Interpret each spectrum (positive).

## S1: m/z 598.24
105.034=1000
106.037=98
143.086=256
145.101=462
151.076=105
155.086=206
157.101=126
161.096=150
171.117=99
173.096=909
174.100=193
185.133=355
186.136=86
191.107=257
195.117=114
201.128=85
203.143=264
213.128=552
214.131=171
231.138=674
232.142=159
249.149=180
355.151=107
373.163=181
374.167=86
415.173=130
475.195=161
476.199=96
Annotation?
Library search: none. No confident formula. By mass alone: 171.117 C13H15+, 157.101 C12H13+, 155.086 C12H11+, 143.086 C11H11+. Retention 5.7 min.

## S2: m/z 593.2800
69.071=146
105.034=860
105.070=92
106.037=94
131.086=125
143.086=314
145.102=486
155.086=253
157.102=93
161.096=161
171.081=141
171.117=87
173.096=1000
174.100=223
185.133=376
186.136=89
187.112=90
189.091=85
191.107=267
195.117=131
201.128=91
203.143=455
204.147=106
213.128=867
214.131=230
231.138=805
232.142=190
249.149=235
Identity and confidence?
Ion C30H42NO11+, likely [M+NH4]+ of C30H38O11; structure open. The selected precursor is its M+1 isotope peak. Estimated probability 0.88. Retention 5.8 min.

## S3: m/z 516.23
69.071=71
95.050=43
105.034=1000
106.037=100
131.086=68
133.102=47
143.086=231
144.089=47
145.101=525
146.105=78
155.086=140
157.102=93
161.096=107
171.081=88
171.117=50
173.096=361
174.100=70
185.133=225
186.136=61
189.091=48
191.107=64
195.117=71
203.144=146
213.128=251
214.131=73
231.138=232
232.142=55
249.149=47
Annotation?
Ion formula probably C28H35O9+. The selected precursor is its M+1 isotope peak. Estimated probability 0.82. Retention 5.8 min.

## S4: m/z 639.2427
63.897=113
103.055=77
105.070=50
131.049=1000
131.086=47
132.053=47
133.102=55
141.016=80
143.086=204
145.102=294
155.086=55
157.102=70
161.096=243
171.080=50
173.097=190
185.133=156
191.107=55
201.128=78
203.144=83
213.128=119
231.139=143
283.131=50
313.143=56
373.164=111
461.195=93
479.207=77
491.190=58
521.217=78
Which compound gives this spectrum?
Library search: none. No confident formula. By mass alone: 157.102 C12H13+, 155.086 C12H11+, 143.086 C11H11+, 105.070 C8H9+, 103.055 C8H7+. Retention 5.8 min.

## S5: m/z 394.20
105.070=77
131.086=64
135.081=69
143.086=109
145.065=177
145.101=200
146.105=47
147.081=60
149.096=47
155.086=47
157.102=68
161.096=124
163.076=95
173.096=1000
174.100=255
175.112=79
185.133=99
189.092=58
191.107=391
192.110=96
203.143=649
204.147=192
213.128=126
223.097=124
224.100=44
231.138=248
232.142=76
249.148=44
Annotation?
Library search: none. No confident formula. By mass alone: 157.102 C12H13+, 143.086 C11H11+, 131.086 C10H11+, 105.070 C8H9+. Retention 5.8 min.

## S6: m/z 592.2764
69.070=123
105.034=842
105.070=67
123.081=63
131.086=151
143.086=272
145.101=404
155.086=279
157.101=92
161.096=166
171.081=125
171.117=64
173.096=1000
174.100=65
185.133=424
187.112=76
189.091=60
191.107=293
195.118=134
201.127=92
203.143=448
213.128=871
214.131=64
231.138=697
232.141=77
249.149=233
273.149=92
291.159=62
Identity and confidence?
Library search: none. No confident formula. By mass alone: 171.117 C13H15+, 157.101 C12H13+, 155.086 C12H11+, 143.086 C11H11+, 131.086 C10H11+, 105.070 C8H9+, 69.070 C5H9+. Retention 5.8 min.

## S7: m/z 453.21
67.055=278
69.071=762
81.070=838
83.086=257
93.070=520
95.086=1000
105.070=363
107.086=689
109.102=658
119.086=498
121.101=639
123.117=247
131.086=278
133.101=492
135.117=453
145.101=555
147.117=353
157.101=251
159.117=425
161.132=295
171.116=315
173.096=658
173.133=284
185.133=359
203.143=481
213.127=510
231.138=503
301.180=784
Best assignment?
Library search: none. No confident formula. By mass alone: 173.133 C13H17+, 161.132 C12H17+, 157.101 C12H13+, 131.086 C10H11+, 123.117 C9H15+, 119.086 C9H11+, 109.102 C8H13+, 107.086 C8H11+, 105.070 C8H9+, 95.086 C7H11+, 93.070 C7H9+, 83.086 C6H11+, 81.070 C6H9+, 69.071 C5H9+, 67.055 C5H7+. Retention 5.8 min.

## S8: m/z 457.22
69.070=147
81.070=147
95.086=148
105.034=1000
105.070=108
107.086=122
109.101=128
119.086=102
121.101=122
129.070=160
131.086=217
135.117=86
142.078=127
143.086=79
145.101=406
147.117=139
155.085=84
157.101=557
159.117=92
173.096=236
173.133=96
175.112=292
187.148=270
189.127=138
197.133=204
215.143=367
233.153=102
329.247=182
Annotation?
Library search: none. No confident formula. By mass alone: 173.133 C13H17+, 157.101 C12H13+, 155.085 C12H11+, 143.086 C11H11+, 131.086 C10H11+, 129.070 C10H9+, 119.086 C9H11+, 109.101 C8H13+, 107.086 C8H11+, 105.070 C8H9+, 95.086 C7H11+, 81.070 C6H9+, 69.070 C5H9+. Retention 5.8 min.

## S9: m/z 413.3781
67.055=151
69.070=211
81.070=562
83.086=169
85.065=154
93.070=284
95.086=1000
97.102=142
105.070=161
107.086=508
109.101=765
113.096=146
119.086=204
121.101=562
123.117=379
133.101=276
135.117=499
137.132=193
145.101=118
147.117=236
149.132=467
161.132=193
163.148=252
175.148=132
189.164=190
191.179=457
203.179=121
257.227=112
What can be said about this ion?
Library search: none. No confident formula. By mass alone: 163.148 C12H19+, 161.132 C12H17+, 149.132 C11H17+, 137.132 C10H17+, 123.117 C9H15+, 119.086 C9H11+, 109.101 C8H13+, 107.086 C8H11+, 105.070 C8H9+, 97.102 C7H13+, 95.086 C7H11+, 93.070 C7H9+, 83.086 C6H11+, 81.070 C6H9+, 69.070 C5H9+, 67.055 C5H7+. Retention 5.8 min.

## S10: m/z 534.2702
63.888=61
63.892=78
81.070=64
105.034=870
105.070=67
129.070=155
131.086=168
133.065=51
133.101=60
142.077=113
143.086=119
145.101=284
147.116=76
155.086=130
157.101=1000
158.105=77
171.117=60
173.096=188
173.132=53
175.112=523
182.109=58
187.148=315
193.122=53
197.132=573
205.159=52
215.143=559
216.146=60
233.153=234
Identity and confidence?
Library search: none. No confident formula. By mass alone: 171.117 C13H15+, 157.101 C12H13+, 155.086 C12H11+, 143.086 C11H11+, 131.086 C10H11+, 129.070 C10H9+, 105.070 C8H9+, 81.070 C6H9+. Retention 5.8 min.

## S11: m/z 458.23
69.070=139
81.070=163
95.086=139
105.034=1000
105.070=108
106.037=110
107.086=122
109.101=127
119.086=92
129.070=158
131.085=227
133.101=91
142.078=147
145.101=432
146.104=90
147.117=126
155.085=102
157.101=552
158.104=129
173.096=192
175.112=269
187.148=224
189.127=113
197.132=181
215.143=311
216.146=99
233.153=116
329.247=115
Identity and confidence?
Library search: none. No confident formula. By mass alone: 157.101 C12H13+, 155.085 C12H11+, 131.085 C10H11+, 129.070 C10H9+, 119.086 C9H11+, 109.101 C8H13+, 107.086 C8H11+, 105.070 C8H9+, 95.086 C7H11+, 81.070 C6H9+, 69.070 C5H9+. Retention 5.8 min.

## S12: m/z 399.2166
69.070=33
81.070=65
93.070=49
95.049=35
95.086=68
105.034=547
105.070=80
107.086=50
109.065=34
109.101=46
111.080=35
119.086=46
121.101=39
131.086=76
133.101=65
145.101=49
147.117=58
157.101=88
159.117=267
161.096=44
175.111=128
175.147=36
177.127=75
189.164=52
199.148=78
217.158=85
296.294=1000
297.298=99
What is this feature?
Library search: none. No confident formula. By mass alone: 157.101 C12H13+, 131.086 C10H11+, 107.086 C8H11+, 105.070 C8H9+, 95.086 C7H11+, 81.070 C6H9+. Retention 5.9 min.

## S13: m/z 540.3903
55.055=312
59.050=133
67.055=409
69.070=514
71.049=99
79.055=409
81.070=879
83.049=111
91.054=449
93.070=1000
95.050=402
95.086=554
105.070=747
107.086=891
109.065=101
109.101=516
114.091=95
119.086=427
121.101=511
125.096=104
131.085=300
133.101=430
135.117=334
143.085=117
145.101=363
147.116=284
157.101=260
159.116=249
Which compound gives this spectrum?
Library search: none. No confident formula. By mass alone: 143.085 C11H11+, 131.085 C10H11+, 119.086 C9H11+, 109.101 C8H13+, 107.086 C8H11+, 105.070 C8H9+, 95.086 C7H11+, 93.070 C7H9+, 91.054 C7H7+, 81.070 C6H9+, 79.055 C6H7+, 69.070 C5H9+, 67.055 C5H7+, 59.050 C3H7O+, 55.055 C4H7+. Retention 5.9 min.

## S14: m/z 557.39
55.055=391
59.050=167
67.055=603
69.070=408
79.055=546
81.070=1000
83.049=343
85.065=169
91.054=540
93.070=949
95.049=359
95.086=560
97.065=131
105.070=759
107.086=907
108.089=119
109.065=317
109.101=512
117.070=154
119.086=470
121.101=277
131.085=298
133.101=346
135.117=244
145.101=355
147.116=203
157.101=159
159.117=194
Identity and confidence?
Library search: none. No confident formula. By mass alone: 157.101 C12H13+, 131.085 C10H11+, 119.086 C9H11+, 117.070 C9H9+, 109.101 C8H13+, 107.086 C8H11+, 105.070 C8H9+, 95.086 C7H11+, 93.070 C7H9+, 91.054 C7H7+, 81.070 C6H9+, 79.055 C6H7+, 69.070 C5H9+, 67.055 C5H7+, 59.050 C3H7O+, 55.055 C4H7+. Retention 5.9 min.

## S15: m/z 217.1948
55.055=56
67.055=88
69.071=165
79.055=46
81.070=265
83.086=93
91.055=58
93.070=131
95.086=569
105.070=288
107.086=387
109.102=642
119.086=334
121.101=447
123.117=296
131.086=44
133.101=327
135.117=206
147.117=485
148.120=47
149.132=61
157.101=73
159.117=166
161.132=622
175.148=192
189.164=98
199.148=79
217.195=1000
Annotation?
Possibly a dimer of the ion at 109.102. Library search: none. No confident formula. By mass alone: 161.132 C12H17+, 149.132 C11H17+, 131.086 C10H11+, 123.117 C9H15+, 119.086 C9H11+, 109.102 C8H13+, 107.086 C8H11+, 105.070 C8H9+, 95.086 C7H11+, 93.070 C7H9+, 91.055 C7H7+, 83.086 C6H11+, 81.070 C6H9+, 79.055 C6H7+, 69.071 C5H9+, 67.055 C5H7+, 55.055 C4H7+. Retention 6.0 min.

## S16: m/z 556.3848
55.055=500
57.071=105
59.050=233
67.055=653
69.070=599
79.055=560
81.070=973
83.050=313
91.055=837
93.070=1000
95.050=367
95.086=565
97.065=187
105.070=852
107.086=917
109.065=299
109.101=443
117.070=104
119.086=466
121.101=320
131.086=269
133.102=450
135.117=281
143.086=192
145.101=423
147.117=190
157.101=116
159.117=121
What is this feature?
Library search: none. No confident formula. By mass alone: 157.101 C12H13+, 143.086 C11H11+, 131.086 C10H11+, 119.086 C9H11+, 117.070 C9H9+, 109.101 C8H13+, 107.086 C8H11+, 105.070 C8H9+, 95.086 C7H11+, 93.070 C7H9+, 91.055 C7H7+, 81.070 C6H9+, 79.055 C6H7+, 69.070 C5H9+, 67.055 C5H7+, 59.050 C3H7O+, 57.071 C4H9+, 55.055 C4H7+. Retention 6.0 min.

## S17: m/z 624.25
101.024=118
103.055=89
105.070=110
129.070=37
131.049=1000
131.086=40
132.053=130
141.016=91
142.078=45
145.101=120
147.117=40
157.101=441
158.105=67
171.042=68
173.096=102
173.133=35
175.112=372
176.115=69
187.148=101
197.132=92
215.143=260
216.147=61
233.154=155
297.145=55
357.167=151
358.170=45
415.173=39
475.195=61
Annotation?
Ion C32H40NaO11+, likely [M+Na]+ of C32H40O11; structure open. The selected precursor is its M+1 isotope peak. Estimated probability 0.88. Retention 6.1 min.

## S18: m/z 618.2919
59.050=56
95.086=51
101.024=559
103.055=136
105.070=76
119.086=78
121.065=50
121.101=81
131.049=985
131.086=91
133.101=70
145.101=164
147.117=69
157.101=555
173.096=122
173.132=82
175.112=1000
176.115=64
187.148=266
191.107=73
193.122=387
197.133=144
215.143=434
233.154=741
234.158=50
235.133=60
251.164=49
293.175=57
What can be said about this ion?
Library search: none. No confident formula. By mass alone: 157.101 C12H13+, 131.086 C10H11+, 119.086 C9H11+, 105.070 C8H9+, 103.055 C8H7+, 101.024 C4H5O3+, 95.086 C7H11+, 59.050 C3H7O+. Retention 6.1 min.

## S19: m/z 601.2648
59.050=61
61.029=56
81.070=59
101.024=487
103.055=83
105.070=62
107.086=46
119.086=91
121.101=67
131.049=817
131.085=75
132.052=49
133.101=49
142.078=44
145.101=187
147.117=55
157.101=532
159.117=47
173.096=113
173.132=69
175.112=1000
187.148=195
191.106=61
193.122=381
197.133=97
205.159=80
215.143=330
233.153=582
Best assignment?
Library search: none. No confident formula. By mass alone: 157.101 C12H13+, 131.085 C10H11+, 119.086 C9H11+, 105.070 C8H9+, 103.055 C8H7+, 101.024 C4H5O3+, 81.070 C6H9+, 61.029 C2H5O2+, 59.050 C3H7O+. Retention 6.1 min.

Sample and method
Organism: Euphorbiaceae
MS platform: Q-Exactive Plus
Study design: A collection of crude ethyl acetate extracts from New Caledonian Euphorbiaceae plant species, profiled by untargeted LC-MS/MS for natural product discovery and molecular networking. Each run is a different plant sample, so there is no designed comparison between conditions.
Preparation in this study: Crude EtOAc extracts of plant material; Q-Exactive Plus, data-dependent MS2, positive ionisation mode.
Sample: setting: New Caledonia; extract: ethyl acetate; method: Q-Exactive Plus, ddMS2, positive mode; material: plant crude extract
Study: New Caledonian Euphorbiaceae part1
